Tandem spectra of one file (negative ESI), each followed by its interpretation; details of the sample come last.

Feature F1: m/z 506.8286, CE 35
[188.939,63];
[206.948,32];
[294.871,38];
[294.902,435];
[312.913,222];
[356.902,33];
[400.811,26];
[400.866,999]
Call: Reads as inorganic or metal-containing ion. Eluted at 915 s.

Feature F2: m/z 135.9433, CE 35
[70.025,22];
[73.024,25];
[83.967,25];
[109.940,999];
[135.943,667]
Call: Reads as inorganic or metal-containing ion. Eluted at 915 s.

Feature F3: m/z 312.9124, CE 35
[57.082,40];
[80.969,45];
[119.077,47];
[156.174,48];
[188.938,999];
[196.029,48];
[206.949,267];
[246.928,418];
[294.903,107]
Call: Reads as inorganic or metal-containing ion. Eluted at 919 s.

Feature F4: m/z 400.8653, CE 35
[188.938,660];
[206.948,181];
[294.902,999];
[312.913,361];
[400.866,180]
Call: Reads as inorganic or metal-containing ion. Eluted at 925 s.

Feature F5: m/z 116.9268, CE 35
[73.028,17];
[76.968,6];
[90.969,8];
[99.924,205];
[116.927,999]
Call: Reads as inorganic or metal-containing ion. Eluted at 928 s.

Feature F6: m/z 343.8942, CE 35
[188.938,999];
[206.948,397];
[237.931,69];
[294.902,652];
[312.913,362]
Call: Reads as inorganic or metal-containing ion. Eluted at 928 s.

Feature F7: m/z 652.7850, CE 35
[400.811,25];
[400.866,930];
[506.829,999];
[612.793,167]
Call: Reads as inorganic or metal-containing ion. Eluted at 931 s.

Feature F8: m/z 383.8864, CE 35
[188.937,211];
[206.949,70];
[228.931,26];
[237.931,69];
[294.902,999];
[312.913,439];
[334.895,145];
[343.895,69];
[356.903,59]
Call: Reads as inorganic or metal-containing ion. Eluted at 932 s.

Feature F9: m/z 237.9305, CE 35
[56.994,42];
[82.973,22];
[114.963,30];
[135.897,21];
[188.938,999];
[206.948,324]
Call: Reads as inorganic or metal-containing ion. Eluted at 935 s.

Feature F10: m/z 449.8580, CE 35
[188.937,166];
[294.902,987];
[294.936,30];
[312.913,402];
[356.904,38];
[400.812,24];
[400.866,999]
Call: Reads as inorganic or metal-containing ion. Eluted at 938 s.

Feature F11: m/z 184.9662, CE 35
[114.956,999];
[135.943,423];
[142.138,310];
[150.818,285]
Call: Reads as inorganic or metal-containing ion. Eluted at 944 s.

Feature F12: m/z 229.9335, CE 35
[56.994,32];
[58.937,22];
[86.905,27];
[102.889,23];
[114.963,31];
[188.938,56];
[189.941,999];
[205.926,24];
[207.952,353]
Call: Reads as inorganic or metal-containing ion. Eluted at 948 s.

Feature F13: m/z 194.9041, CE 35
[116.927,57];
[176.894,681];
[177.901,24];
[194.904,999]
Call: Reads as inorganic or metal-containing ion. Eluted at 955 s.

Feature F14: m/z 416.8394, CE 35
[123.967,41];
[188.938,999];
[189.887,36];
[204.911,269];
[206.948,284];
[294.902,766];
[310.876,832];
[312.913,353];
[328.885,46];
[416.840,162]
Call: Reads as inorganic or metal-containing ion. Eluted at 955 s.

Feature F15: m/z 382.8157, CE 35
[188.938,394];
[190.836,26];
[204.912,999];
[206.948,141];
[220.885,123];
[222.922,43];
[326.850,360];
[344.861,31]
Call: Reads as inorganic or metal-containing ion. Eluted at 958 s.

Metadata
Source: Homo sapiens
MS platform: Thermo Q Exactive Orbitrap
This injection: material: primary NK cells from blood; treatment: IL-2 and IL-15 stimulation; time: day 3
Project: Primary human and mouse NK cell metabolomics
